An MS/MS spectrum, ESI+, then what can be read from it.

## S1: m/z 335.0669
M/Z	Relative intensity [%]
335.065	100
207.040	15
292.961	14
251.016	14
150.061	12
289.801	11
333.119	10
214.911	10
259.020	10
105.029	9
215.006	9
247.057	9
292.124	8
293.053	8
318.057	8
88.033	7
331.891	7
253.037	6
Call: Composition C13H16N2NaO5S+; not identified further. Another ion of the same compound would help confirm this. It comes off at 2.2 min.

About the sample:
Source: Homo sapiens
MS platform: maXis
Clinical group: healthy
Material: urine
Dataset: DrugMetabolism
